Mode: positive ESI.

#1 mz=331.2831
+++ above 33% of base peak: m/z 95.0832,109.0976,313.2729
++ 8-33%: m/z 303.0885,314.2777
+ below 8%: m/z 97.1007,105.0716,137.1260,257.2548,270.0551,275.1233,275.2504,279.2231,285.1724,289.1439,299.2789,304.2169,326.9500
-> Ion C19H39O4+, likely [M+H]+ of C19H38O4; structure open. Retention time: 1353 s.
Peak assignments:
95.0832 = C7H11+
97.1007 = C7H13+
313.2729 = C19H37O3+ loss of H2O

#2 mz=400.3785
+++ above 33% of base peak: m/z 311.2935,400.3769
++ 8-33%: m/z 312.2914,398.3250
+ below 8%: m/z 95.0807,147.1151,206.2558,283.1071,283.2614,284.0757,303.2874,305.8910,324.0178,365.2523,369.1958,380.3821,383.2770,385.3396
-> Tentative composition C24H50NO3+. Retention time: 1374 s.
Peak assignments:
311.2935 = C20H39O2+ loss of C4H11NO
312.2914 = C19H38NO2+ loss of C5H12O
400.3769 = precursor

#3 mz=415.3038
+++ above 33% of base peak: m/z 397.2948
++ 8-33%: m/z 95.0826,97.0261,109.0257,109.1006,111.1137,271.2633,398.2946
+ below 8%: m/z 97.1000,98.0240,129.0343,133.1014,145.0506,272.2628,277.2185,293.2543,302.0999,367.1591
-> By mass alone: 97.1000 C7H13+. Formula: undetermined. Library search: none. Retention time: 1385 s.

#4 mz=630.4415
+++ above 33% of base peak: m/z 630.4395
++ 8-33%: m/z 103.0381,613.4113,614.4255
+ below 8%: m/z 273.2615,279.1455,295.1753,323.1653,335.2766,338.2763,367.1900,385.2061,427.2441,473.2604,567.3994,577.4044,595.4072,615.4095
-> Mass differences fit NH3 to 613.4113. By mass alone: 103.0381 C4H7O3+. Formula: undetermined. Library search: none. Retention time: 1401 s.

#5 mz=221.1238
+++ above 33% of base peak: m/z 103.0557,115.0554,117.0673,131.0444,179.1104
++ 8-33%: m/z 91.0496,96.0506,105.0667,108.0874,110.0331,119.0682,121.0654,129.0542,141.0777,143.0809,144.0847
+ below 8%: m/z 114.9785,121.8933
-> Mass differences fit C2H2O to 179.1104. Formula: undetermined. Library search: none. Retention time: 1408 s.

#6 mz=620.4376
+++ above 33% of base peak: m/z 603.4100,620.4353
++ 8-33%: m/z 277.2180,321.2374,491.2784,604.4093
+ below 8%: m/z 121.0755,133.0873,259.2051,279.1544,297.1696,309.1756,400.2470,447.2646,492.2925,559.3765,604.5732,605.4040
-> Tentative composition C32H62NO10+. Retention time: 1420 s.
Peak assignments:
277.2180 = C18H29O2+
321.2374 = C20H33O3+
491.2784 = C24H43O10+
559.3765 = C30H55O9+ loss of C2H7NO
603.4100 = C32H59O10+ loss of NH3
604.4093 = C31H58NO10+ loss of CH4
620.4353 = precursor

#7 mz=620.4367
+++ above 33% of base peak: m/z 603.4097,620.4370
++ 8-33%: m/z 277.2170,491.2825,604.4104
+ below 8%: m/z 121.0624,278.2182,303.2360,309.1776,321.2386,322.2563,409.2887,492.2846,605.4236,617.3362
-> Tentatively Igepal CA, CC(C)(C)CC(C)(C)c1ccc(OCCOCCOCCOCCOCCOCCOCCOCCOCCO)cc1 (C32H58O10, [M+NH4]+). Retention time: 1422 s.
Peak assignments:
121.0624 = C8H9O+
277.2170 = C18H29O2+
321.2386 = C20H33O3+
491.2825 = C24H43O10+
603.4097 = C32H59O10+ loss of NH3
620.4370 = precursor
Candidates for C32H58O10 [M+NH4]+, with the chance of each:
50% Igepal CA, CC(C)(C)CC(C)(C)c1ccc(OCCOCCOCCOCCOCCOCCOCCOCCOCCO)cc1
50% other

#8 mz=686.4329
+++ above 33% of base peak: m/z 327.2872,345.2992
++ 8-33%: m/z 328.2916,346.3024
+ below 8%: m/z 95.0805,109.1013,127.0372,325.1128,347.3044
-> Tentative composition C32H64NO14+. Retention time: 1437 s.
Peak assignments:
109.1013 = C8H13+
327.2872 = C20H39O3+
345.2992 = C20H41O4+

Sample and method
Organism or sample type: Bacteria (unidentified marine isolate)
Acquired on: micrOTOF-Q II
Study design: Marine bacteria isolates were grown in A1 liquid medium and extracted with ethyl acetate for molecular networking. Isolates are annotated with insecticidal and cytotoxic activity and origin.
Run details: medium: A1 liquid medium; insecticidal activity class: C; material: bacterial culture extract; method: C18 reverse phase, ESI positive, micrOTOF-Q II; extract: ethyl acetate
Study: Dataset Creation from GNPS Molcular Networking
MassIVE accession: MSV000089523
